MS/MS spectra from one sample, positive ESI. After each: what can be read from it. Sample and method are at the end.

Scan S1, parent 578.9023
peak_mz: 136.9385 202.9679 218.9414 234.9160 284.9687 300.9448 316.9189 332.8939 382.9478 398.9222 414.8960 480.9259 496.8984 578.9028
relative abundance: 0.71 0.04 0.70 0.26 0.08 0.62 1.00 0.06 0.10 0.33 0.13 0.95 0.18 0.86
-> Reads as inorganic or metal-containing ion. Confidence 0.80. Retention time: 0.5 min.

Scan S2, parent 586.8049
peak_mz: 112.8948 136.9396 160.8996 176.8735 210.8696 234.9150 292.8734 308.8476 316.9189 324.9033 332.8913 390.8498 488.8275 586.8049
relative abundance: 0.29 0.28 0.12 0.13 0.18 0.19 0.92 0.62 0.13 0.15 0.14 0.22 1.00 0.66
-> Reads as inorganic or metal-containing ion. Confidence 0.80. Retention time: 0.5 min.

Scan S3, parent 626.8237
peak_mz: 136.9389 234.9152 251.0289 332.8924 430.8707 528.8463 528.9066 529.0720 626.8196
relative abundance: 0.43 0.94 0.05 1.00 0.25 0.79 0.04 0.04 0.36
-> Reads as inorganic or metal-containing ion. Confidence 0.80. Retention time: 0.5 min.

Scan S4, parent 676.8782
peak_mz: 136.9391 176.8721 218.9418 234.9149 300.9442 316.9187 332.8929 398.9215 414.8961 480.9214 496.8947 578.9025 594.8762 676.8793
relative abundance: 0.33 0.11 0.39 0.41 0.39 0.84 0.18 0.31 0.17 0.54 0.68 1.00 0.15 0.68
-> Reads as inorganic or metal-containing ion. Confidence 0.80. Retention time: 0.5 min.

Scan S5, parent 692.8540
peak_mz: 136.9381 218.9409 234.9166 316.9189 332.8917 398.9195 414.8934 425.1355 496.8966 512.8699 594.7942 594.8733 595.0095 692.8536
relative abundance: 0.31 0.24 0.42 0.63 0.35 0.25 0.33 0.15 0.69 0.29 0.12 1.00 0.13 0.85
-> Reads as inorganic or metal-containing ion. Confidence 0.80. Retention time: 0.5 min.

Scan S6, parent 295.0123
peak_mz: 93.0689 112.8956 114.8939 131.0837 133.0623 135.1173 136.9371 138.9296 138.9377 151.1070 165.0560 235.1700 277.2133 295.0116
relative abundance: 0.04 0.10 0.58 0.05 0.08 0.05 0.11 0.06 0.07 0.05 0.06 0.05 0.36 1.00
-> Reads as inorganic or metal-containing ion. A better scan would help confirm this. Confidence 0.77. Retention time: 0.5 min.

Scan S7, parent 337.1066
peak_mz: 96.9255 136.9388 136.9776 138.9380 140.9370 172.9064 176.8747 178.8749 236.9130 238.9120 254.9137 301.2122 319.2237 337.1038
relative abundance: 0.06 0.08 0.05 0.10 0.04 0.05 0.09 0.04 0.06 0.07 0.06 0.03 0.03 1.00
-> No confident match or formula. Retention time: 0.5 min.

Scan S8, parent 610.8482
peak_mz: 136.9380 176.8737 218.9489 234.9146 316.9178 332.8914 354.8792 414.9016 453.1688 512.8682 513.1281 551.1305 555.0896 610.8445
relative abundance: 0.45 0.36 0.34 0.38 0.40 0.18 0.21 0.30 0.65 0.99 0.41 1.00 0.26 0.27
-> Reads as inorganic or metal-containing ion. A better scan would help confirm this. Confidence 0.77. Retention time: 0.5 min.

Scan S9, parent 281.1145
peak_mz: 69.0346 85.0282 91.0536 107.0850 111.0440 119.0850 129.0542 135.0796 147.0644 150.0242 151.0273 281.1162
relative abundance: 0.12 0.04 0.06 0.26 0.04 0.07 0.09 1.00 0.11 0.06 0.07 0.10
assignment: - [C4H5O2+] [C7H7+] [C8H11+] [C6H7O2+] [C9H11+] [C6H9O3+] [C9H11O+] [C6H11O4+] - - -
-> Tentative composition C13H17N2O5+. A better scan would help confirm this. Confidence 0.69. Retention time: 0.5 min.

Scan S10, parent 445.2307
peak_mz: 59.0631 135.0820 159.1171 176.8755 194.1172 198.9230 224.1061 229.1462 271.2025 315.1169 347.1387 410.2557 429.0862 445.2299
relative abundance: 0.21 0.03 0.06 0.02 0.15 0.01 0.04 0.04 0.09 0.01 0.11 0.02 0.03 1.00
assignment: - - [C12H15+] - [C11H16NO2+] - [C15H14NO+] [C15H19NO+•] [C14H27N2O3+] - [C21H19N2O3+] - - [C24H33N2O6+ precursor]
-> Tentative composition C24H33N2O6+. This ion alone may not settle the call. Confidence 0.68. Retention time: 0.6 min.

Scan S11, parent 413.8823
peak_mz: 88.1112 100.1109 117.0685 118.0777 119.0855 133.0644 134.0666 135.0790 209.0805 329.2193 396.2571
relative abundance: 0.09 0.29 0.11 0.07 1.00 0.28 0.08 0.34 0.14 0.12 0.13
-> Small ions: 119.0855 C9H11+, 100.1109 C6H14N+, 88.1112 C5H14N+. Retention time: 0.6 min.

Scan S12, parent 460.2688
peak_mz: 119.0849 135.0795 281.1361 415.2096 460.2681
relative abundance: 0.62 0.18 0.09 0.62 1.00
assignment: [C9H11+] [C9H11O+] [C15H21O5+] [C24H31O6+] [C26H38NO6+ precursor]
-> Tentative composition C26H38NO6+. Confidence 0.59. Retention time: 0.6 min.

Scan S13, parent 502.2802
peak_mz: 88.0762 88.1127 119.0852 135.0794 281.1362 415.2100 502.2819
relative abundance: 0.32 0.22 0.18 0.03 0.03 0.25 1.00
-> Ranked ion formulas (unconfirmed): C28H40NO7+ (90% of fragment height). If C28H40NO7+: peaks explained: 415.2100 C24H31O6+, 281.1362 C15H21O5+, 135.0794 C9H11O+, 119.0852 C9H11+. Retention time: 0.6 min.

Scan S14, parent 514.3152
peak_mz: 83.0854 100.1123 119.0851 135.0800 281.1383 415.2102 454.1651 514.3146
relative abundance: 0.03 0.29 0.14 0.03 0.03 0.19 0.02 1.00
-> Small ions: 119.0851 C9H11+, 100.1123 C6H14N+, 83.0854 C6H11+. Ranked ion formulas (unconfirmed): C30H44NO6+ (87% of fragment height). Retention time: 0.6 min.

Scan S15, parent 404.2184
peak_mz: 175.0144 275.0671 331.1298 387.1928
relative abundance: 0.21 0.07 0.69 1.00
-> Reads as metal adduct ion. Confidence 0.57. Retention time: 0.8 min.

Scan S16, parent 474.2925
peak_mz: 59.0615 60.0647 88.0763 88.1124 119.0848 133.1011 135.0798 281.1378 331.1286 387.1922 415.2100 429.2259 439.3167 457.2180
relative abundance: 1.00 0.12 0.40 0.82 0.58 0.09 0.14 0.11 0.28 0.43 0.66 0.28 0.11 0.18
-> Small ions: 133.1011 C10H13+, 119.0848 C9H11+, 88.1124 C5H14N+, 88.0763 C4H10NO+. Retention time: 0.8 min.

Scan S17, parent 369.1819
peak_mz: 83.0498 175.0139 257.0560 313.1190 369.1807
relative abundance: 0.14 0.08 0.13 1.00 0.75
assignment: [C5H7O+] - [C13H9N2O4+] [C17H17N2O4+] [C21H25N2O4+ precursor]
-> Tentative composition C21H25N2O4+. Confidence 0.73. Retention time: 0.8 min.

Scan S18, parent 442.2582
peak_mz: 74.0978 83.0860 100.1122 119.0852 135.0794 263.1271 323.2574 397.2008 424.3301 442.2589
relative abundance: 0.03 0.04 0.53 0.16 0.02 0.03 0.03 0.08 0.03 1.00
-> Losses from the precursor: C2H7N to 397.2008. Ranked ion formulas (unconfirmed): C26H36NO5+ (66% of fragment height). If C26H36NO5+: main product ions: 397.2008 C24H29O5+, 263.1271 C15H19O4+, 135.0794 C9H11O+, 119.0852 C9H11+, 83.0860 C6H11+. Retention time: 0.9 min.

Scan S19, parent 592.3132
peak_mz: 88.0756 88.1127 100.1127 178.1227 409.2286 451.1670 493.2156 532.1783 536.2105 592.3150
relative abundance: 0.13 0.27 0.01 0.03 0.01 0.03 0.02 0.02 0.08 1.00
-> Small ions: 100.1127 C6H14N+, 88.1127 C5H14N+, 88.0756 C4H10NO+. Retention time: 1.0 min.

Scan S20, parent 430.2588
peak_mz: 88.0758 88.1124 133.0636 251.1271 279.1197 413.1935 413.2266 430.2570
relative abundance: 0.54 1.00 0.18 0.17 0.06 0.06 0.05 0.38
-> Ranked ion formulas (unconfirmed): C25H36NO5+ (60% of fragment height). If C25H36NO5+: peaks explained: 251.1271 C14H19O4+, 133.0636 C9H9O+, 88.1124 C5H14N+, 88.0758 C4H10NO+. Retention time: 1.0 min.

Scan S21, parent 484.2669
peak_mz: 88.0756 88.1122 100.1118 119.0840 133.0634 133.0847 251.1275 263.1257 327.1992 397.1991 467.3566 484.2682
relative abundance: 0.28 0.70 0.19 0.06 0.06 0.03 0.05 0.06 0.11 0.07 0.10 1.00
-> Small ions: 100.1118 C6H14N+, 88.1122 C5H14N+, 88.0756 C4H10NO+. Ranked ion formulas (unconfirmed): C21H43NO9P+ (79% of fragment height). Retention time: 1.0 min.

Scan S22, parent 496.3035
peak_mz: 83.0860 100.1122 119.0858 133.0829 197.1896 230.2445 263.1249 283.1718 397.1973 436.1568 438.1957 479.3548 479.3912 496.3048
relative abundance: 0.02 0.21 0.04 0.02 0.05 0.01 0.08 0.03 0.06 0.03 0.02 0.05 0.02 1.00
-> Small ions: 119.0858 C9H11+, 100.1122 C6H14N+, 83.0860 C6H11+. Retention time: 1.0 min.

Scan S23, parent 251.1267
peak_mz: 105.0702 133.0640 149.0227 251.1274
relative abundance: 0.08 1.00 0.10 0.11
assignment: [C8H9+] [C9H9O+] [C8H5O3+] [C14H19O4+ precursor]
-> Ion C14H19O4+, likely [M+H]+ of C14H18O4; structure open. Likely class: Benzene and substituted derivatives. Confidence 0.81. Retention time: 1.0 min.

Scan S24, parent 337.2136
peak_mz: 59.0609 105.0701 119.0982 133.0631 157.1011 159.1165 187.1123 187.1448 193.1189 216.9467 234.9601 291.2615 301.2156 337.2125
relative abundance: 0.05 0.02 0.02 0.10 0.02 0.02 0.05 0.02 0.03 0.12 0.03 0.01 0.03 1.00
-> Tentative composition C18H34KO3+. This ion alone may not settle the call. Retention time: 1.0 min.

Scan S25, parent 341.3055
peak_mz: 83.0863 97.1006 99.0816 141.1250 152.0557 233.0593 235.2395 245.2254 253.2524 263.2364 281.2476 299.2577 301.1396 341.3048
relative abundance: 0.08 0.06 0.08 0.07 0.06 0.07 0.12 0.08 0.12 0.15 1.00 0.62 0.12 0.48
assignment: [C6H11+] [C7H13+] - - - - - [C18H29+] [C17H33O+] [C18H31O+] [C18H33O2+] [C18H35O3+] - [C21H41O3+ precursor]
-> Ion C21H41O3+, likely [M+H]+ of C21H40O3; structure open. Confidence 0.72. Retention time: 1.0 min.

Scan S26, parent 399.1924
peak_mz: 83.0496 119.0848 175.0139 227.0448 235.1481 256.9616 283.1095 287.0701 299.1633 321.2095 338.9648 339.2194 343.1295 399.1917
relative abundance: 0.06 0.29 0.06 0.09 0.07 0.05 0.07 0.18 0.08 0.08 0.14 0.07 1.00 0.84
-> Losses from the precursor: C4H8 to 343.1295. Small ions: 119.0848 C9H11+, 83.0496 C5H7O+. Ranked ion formulas (unconfirmed): C22H27N2O5+ (69% of fragment height). Retention time: 1.0 min.

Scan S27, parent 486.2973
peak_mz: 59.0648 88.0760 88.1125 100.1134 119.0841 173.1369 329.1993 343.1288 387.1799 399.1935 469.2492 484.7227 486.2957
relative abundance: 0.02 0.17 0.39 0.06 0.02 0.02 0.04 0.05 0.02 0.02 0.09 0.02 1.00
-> Small ions: 88.1125 C5H14N+, 88.0760 C4H10NO+. Retention time: 1.0 min.

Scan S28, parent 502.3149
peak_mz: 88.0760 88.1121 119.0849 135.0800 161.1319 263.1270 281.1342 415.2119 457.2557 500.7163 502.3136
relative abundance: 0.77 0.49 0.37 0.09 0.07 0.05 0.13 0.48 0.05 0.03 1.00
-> Small ions: 161.1319 C12H17+, 119.0849 C9H11+, 88.1121 C5H14N+, 88.0760 C4H10NO+. Retention time: 1.0 min.

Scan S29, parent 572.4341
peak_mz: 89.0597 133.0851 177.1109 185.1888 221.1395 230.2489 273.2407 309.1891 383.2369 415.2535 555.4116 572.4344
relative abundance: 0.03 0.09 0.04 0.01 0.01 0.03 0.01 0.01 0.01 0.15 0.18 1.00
assignment: [C4H9O2+] [C6H13O3+] [C8H17O4+] [C12H25O+] - [C14H32NO+] [C16H33O3+] [C14H29O7+] - [C18H39O10+] [C28H59O10+] [C28H62NO10+ precursor]
-> [M+NH4]+ of C28H58O10; a weak lead is CCCCCCCCCCOCCOCCOCCOCCOCCOCCOCCOCCOCCO or something close to it. Likely class: Organooxygen compounds. Confidence 0.52. Retention time: 1.1 min.
Possible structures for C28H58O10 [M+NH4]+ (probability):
CCCCCCCCCCOCCOCCOCCOCCOCCOCCOCCOCCOCCO (52%)
CC(C)CCCCCCCOCCOCCOCCOCCOCCOCCOCCOCCOCCO (6%)
not listed (42%)

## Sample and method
Species: Ovis aries
Sample metadata: dose: medium; treatment: gestational BPA; material: plasma
Title: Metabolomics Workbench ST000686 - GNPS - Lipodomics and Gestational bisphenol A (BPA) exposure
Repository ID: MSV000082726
